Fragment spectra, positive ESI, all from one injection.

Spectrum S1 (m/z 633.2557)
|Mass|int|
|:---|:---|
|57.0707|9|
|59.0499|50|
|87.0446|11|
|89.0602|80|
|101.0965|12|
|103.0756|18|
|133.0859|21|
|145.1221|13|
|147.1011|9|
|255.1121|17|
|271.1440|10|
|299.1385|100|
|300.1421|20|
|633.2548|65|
Ion formula probably C33H37N4O9+. The call may need more than this one scan. Confidence 0.74. RT 1.9 min.
Peak formulas, by exact mass: m/z 57.0707 C4H9+; m/z 59.0499 C3H7O+; m/z 87.0446 C4H7O2+; m/z 101.0965 C6H13O+; m/z 103.0756 C5H11O2+; m/z 145.1221 C8H17O2+; m/z 147.1011 C7H15O3+; m/z 271.1440 C16H19N2O2+; m/z 633.2548 C33H37N4O9+ precursor

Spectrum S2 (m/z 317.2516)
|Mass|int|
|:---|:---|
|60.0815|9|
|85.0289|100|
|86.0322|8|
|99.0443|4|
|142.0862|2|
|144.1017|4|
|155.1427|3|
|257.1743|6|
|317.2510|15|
Ion formula probably C17H34NO4+. What was isolated is the M+1 isotope of that ion. Confidence 0.69. RT 1.9 min.

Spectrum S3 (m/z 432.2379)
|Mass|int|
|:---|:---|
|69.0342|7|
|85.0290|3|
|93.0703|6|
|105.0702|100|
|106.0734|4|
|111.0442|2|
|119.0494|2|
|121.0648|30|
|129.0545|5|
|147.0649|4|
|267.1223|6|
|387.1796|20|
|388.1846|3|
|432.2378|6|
Ion formula probably C24H34NO6+. Confidence 0.85. RT 1.9 min.
Peak formulas, by exact mass: m/z 69.0342 C4H5O+; m/z 93.0703 C7H9+; m/z 105.0702 C8H9+; m/z 121.0648 C8H9O+; m/z 129.0545 C6H9O3+; m/z 147.0649 C6H11O4+; m/z 432.2378 C24H34NO6+ precursor

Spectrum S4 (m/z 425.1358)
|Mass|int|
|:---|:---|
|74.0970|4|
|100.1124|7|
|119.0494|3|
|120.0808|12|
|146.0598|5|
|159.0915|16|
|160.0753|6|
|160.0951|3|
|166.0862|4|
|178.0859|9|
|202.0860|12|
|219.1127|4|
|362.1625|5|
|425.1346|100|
Fragments with one fitting formula: 120.0808 C8H10N+, 100.1124 C6H14N+, 74.0970 C4H12N+. Often a marker: 120.0808 (phenylalanine immonium); isomers are possible. No confident formula. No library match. RT 1.9 min.

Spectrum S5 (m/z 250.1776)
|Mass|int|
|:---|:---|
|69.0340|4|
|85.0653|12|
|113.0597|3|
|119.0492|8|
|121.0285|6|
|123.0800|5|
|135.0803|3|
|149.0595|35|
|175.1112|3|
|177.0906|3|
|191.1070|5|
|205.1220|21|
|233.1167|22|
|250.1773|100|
Composition C13H25NNaO2+; not identified further. Another ion of the same compound would help confirm this. RT 1.9 min.

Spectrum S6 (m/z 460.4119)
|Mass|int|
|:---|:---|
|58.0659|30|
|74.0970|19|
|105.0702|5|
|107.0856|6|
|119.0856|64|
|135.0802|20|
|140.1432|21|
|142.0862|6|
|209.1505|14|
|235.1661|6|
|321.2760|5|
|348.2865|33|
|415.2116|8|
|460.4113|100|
Fragments with one fitting formula: 142.0862 C7H12NO2+, 119.0856 C9H11+, 107.0856 C8H11+, 105.0702 C8H9+, 74.0970 C4H12N+. No confident formula. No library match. RT 1.9 min.

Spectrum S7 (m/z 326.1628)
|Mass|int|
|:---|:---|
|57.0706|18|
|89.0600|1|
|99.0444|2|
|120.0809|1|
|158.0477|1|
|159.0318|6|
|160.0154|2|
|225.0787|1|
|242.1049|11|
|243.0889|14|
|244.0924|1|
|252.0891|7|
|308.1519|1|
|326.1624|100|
C17H20N5O2+; most likely C17H19N5O2 as [M+H]+. No structure assigned. Confidence 0.72. RT 2.0 min.
Peak formulas, by exact mass: m/z 57.0706 C4H9+; m/z 99.0444 C5H7O2+; m/z 120.0809 C8H10N+; m/z 159.0318 C9H5NO2+•; m/z 242.1049 C12H12N5O+ loss of C5H8O; m/z 243.0889 C12H11N4O2+ loss of C5H9N; m/z 252.0891 C13H10N5O+ loss of C4H10O; m/z 308.1519 C17H18N5O+ loss of H2O; m/z 326.1624 C17H20N5O2+ precursor

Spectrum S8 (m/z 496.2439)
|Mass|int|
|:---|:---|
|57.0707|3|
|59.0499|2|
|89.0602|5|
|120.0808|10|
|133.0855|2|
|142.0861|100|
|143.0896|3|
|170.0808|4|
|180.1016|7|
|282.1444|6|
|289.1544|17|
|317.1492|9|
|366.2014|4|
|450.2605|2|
Fragments with one fitting formula: 142.0861 C7H12NO2+, 120.0808 C8H10N+. No confident formula. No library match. RT 2.0 min.

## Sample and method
Source: Homo sapiens
MS platform: Q-Exactive MS
Study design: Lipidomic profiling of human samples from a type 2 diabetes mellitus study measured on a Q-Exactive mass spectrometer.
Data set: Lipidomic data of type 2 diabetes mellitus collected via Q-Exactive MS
Tags: metabolomics
Accession: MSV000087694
